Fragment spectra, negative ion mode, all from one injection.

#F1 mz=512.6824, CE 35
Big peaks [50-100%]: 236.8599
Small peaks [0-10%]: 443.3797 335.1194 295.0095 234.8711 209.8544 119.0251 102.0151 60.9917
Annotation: Reads as inorganic or metal-containing ion. A better scan would help confirm this. Elutes at 19.5 min.

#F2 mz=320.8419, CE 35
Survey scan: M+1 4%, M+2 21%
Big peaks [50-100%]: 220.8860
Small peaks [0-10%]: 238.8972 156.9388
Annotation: Reads as inorganic or metal-containing ion. Elutes at 19.5 min.

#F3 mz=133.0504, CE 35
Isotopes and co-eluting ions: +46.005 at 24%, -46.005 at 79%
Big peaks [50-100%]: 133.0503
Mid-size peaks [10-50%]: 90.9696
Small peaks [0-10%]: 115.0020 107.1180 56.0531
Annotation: Tentative composition C5H9O4-. A better scan would help confirm this. Elutes at 19.7 min.

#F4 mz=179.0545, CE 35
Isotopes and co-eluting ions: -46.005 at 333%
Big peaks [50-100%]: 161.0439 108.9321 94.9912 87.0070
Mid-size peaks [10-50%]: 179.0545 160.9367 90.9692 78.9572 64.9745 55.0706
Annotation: Tentative composition C6H11O6-. This ion alone may not settle the call. Much of the strong signal is not assigned to this ion. Elutes at 19.8 min.

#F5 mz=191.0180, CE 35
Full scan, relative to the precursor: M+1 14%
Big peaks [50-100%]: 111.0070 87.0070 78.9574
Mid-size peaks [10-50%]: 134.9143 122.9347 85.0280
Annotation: [M-H]- of C6H8O7; best candidate, uncertain: Citric acid, O=C(O)CC(O)(CC(=O)O)C(=O)O. Much of the strong signal is not assigned to this ion. Elutes at 19.8 min.

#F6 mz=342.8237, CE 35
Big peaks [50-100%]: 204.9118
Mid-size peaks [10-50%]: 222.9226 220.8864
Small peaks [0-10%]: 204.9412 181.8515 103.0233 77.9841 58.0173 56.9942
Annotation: Reads as inorganic or metal-containing ion. Elutes at 19.8 min.

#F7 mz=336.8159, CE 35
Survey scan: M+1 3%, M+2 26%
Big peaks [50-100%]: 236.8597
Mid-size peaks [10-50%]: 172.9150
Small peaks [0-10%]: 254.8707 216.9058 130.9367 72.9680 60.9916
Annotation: Reads as inorganic or metal-containing ion. Elutes at 19.9 min.

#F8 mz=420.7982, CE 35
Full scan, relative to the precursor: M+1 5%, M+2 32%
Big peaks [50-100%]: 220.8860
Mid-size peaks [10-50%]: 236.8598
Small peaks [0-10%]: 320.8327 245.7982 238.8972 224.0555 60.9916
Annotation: Reads as inorganic or metal-containing ion. Elutes at 19.9 min.

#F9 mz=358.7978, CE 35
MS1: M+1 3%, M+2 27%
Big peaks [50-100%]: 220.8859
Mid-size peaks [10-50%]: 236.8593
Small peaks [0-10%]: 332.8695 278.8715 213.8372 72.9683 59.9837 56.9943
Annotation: Reads as inorganic or metal-containing ion. Elutes at 19.9 min.

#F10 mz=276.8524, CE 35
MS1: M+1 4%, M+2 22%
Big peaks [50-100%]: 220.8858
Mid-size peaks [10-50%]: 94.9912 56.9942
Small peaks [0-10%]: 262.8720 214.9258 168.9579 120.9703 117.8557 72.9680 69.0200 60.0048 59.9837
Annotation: Reads as inorganic or metal-containing ion. Elutes at 20.0 min.

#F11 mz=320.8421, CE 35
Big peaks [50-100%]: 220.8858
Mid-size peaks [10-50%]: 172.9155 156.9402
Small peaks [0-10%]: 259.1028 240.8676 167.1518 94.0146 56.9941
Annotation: Reads as inorganic or metal-containing ion. Elutes at 20.0 min.

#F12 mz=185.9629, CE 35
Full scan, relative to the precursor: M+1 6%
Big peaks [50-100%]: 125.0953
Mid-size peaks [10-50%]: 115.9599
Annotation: Reads as inorganic or metal-containing ion. A better scan would help confirm this. Elutes at 20.1 min.

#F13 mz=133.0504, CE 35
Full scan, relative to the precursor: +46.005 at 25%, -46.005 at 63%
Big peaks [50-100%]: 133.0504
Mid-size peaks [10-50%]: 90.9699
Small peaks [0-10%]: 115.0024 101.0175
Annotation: The ion is C5H9O4-. A better scan would help confirm this. Elutes at 20.1 min.

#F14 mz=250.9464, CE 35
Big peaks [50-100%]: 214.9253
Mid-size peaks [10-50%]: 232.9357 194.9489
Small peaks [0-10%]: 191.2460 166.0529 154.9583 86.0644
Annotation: Reads as inorganic or metal-containing ion. Elutes at 20.1 min.

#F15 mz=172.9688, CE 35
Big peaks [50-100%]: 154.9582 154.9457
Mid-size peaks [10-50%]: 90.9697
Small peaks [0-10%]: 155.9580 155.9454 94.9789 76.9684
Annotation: Reads as inorganic or metal-containing ion. The spectrum may be mixed. Elutes at 20.2 min.

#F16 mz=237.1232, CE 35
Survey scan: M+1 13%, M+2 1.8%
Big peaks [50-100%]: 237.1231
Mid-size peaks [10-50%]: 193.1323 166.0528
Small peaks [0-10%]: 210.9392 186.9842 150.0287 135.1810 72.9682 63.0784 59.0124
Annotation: Tentative composition C12H17N2O3-. A better scan would help confirm this. Elutes at 20.2 min.

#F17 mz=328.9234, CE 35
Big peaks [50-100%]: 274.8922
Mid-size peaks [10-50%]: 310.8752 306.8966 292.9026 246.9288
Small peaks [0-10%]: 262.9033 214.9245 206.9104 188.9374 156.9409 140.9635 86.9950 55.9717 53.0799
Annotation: Reads as inorganic or metal-containing ion. Elutes at 20.2 min.

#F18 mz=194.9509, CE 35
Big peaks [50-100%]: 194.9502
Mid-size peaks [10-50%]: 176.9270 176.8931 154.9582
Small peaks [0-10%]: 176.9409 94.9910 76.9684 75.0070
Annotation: Reads as inorganic or metal-containing ion. Elutes at 20.3 min.

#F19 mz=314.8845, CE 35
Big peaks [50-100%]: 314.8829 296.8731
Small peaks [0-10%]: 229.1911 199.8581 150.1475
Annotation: Reads as inorganic or metal-containing ion. Elutes at 20.4 min.

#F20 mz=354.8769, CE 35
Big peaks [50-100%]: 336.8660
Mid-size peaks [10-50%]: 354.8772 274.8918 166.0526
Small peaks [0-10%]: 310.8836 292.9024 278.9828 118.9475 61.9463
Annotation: Reads as inorganic or metal-containing ion. Elutes at 20.5 min.

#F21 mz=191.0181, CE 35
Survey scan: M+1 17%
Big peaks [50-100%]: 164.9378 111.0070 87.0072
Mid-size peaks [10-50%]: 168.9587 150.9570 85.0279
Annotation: The ion is C6H7O7-. A better scan would help confirm this. Much of the strong signal is not assigned to this ion. Elutes at 20.5 min.

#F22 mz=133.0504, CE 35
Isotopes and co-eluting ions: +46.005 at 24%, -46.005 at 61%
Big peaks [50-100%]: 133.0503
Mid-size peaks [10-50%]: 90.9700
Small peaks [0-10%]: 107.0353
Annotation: Tentative composition C5H9O4-. A better scan would help confirm this. Elutes at 20.5 min.

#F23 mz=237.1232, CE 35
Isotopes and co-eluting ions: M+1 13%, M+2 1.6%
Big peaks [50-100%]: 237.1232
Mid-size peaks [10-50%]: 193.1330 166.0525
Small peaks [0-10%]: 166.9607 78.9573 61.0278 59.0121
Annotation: Tentative composition C12H17N2O3-. A better scan would help confirm this. Elutes at 20.6 min.

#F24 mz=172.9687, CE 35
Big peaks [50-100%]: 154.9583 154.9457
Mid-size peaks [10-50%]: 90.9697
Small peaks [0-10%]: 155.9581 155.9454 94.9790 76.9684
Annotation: Reads as inorganic or metal-containing ion. The spectrum may be mixed. Elutes at 20.6 min.

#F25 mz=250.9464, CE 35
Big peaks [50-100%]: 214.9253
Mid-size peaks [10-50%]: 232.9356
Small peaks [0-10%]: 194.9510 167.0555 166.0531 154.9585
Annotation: Reads as inorganic or metal-containing ion. Elutes at 20.6 min.

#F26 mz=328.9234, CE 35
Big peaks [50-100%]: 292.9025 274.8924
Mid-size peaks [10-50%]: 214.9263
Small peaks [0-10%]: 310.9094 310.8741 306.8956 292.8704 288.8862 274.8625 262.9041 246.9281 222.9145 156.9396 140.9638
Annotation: Reads as inorganic or metal-containing ion. Elutes at 20.6 min.

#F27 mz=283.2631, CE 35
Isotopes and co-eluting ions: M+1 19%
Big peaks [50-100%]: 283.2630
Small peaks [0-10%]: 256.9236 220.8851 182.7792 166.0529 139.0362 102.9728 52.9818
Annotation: Tentative composition C18H35O2-. Elutes at 20.6 min.

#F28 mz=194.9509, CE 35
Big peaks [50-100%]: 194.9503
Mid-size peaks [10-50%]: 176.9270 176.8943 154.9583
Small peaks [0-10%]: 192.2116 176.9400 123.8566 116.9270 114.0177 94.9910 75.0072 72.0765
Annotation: Reads as inorganic or metal-containing ion. Elutes at 20.8 min.

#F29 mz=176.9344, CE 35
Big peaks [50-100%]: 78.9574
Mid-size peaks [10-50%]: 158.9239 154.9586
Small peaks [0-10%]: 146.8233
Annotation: Reads as inorganic or metal-containing ion. Elutes at 20.8 min.

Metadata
Organism: Mus musculus
Acquired on: Thermo Q Exactive Orbitrap
Time: embryonic day 15
Treatment: 13C-glucose infusion of dam for 3 hours
Genotype: wild type dam
Material: fetal brain
Health: normal pregnancy (euglycemic)
Sample: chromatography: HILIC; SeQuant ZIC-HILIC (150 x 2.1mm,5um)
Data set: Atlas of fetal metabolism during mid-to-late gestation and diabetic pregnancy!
